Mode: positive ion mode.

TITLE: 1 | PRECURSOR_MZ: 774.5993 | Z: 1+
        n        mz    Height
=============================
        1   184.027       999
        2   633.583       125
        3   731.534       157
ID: Ion formula probably C43H85NO8P+. Class: Glycerophospholipids. (p = 0.82). Eluted at 3479 s.
Peak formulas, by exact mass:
  m/z 633.583 C41H77O4+
  m/z 184.027 C8H9O3P+•

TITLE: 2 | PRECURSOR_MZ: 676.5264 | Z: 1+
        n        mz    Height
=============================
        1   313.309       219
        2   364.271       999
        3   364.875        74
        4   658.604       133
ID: Ion formula probably C37H75NO7P+. This scan alone may not settle the call. Eluted at 3484 s.

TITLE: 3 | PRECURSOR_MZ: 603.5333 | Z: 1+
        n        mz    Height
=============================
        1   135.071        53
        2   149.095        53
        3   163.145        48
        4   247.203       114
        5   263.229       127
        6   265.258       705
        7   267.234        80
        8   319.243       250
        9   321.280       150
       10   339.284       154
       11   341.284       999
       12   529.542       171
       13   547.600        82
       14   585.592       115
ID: Ion formula probably C39H71O4+. Much of the strong signal is not assigned to this ion. Eluted at 3485 s.

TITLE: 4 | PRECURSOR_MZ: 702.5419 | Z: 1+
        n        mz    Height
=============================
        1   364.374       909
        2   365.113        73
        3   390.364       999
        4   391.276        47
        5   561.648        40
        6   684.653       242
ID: Composition C39H77NO7P+; not identified further. This scan alone may not settle the call. Much of the strong signal is not assigned to this ion. Eluted at 3492 s.

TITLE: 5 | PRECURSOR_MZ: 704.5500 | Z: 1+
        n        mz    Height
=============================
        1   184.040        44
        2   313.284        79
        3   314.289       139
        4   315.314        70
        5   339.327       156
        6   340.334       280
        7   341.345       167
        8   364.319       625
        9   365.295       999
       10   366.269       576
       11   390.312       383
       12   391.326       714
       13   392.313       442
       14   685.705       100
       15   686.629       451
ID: Ion formula probably C39H77NO7P+. The selected precursor is its M+2 isotope peak. Eluted at 3497 s.

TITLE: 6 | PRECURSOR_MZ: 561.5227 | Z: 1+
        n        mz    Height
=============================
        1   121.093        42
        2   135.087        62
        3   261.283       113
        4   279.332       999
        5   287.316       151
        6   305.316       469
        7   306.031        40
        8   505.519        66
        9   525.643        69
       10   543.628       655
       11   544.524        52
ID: Ion formula probably C37H69O3+. This scan alone may not settle the call. Much of the strong signal is not assigned to this ion. Eluted at 3499 s.

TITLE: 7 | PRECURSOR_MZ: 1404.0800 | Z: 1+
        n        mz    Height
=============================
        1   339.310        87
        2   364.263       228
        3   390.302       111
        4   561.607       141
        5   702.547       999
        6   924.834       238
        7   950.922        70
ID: Composition C78H153N2O14P2+; not identified further. Another ion of the same compound would help confirm this. Much of the strong signal is not assigned to this ion. Eluted at 3501 s.

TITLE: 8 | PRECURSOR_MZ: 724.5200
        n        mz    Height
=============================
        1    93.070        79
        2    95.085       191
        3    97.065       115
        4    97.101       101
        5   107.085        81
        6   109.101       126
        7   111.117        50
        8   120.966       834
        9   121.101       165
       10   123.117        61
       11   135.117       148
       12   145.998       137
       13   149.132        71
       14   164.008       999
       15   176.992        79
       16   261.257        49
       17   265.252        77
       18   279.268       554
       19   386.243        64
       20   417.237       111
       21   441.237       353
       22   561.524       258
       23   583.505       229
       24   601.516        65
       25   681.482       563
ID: By mass alone: 149.132 C11H17+, 135.117 C10H15+, 123.117 C9H15+, 121.101 C9H13+, 109.101 C8H13+, 107.085 C8H11+, 97.101 C7H13+, 97.065 C6H9O+, 95.085 C7H11+, 93.070 C7H9+. Formula: undetermined. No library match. Eluted at 3510 s.

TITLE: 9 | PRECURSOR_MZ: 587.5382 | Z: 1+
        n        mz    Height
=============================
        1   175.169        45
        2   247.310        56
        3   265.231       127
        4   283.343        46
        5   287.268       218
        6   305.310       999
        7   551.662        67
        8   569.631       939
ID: Ion formula probably C39H71O3+. This scan alone may not settle the call. Much of the strong signal is not assigned to this ion. Eluted at 3516 s.

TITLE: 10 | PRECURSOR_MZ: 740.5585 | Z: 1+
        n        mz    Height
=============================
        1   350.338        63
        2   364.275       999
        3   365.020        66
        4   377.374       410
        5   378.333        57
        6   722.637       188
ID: Composition C42H79NO7P+; not identified further. Class: Glycerophospholipids. This scan alone may not settle the call. (p = 0.96). Eluted at 3525 s.

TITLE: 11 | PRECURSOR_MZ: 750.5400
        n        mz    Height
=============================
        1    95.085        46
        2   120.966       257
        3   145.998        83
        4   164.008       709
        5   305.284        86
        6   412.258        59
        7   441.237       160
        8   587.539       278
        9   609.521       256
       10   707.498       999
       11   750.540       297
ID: Mass differences fit C2H8NO4P to 609.521. Formula candidates: C41H78NNaO7P+, score 0.16. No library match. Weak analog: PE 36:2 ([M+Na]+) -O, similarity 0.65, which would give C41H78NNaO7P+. Eluted at 3535 s.

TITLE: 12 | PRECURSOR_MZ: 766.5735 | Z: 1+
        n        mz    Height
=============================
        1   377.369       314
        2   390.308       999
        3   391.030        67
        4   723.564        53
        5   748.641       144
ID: Ion formula probably C44H81NO7P+. Eluted at 3543 s.

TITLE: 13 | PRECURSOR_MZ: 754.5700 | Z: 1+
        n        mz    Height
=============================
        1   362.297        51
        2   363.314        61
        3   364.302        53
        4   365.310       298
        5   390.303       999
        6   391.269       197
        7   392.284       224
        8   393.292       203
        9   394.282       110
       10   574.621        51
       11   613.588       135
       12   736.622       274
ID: Composition C43H81NO7P+; not identified further. Class: Glycerophospholipids. This scan alone may not settle the call. (p = 0.97). Eluted at 3544 s.

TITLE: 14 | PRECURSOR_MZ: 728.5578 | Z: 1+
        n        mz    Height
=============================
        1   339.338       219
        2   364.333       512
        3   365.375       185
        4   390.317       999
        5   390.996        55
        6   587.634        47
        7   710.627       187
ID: C41H79NO7P+; most likely C41H78NO7P as [M+H]+. No structure assigned. Class: Glycerophospholipids. This scan alone may not settle the call. (p = 0.93). Eluted at 3546 s.
Peak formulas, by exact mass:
  m/z 390.317 C28H40N+

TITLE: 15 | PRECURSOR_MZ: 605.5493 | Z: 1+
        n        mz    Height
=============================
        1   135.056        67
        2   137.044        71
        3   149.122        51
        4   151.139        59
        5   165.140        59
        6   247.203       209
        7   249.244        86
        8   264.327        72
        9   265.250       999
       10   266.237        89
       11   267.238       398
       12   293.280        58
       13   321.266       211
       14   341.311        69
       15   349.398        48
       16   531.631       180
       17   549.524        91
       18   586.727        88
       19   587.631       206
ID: Ion formula probably C39H73O4+. Eluted at 3551 s.

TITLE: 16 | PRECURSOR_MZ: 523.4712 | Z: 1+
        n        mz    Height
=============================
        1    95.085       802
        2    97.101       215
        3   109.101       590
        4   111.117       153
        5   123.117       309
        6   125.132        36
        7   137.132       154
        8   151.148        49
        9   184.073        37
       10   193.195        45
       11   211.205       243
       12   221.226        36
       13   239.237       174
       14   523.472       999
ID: Ion formula probably C33H63O4+. Eluted at 3553 s.
Peak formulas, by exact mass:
  m/z 523.472 C33H63O4+ precursor
  m/z 239.237 C16H31O+
  m/z 221.226 C16H29+
  m/z 211.205 C14H27O+
  m/z 193.195 C14H25+
  m/z 151.148 C11H19+
  m/z 137.132 C10H17+
  m/z 125.132 C9H17+
  m/z 123.117 C9H15+
  m/z 111.117 C8H15+
  m/z 109.101 C8H13+
  m/z 97.101 C7H13+
  m/z 95.085 C7H11+

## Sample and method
Organism or sample type: Homo sapiens
MS platform: LTQ Orbitrap Velos
Study design: Primary human airway epithelial cells were infected with icMERS-CoV or mock-infected and collected over a time course (0 to 48 h) for lipidomics. The design allows comparison of infected versus mock cells at matched time points.
Time: 0 h
Treatment: icMERS-CoV infection
Extract: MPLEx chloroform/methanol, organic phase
Material: primary human airway epithelial cells
Method: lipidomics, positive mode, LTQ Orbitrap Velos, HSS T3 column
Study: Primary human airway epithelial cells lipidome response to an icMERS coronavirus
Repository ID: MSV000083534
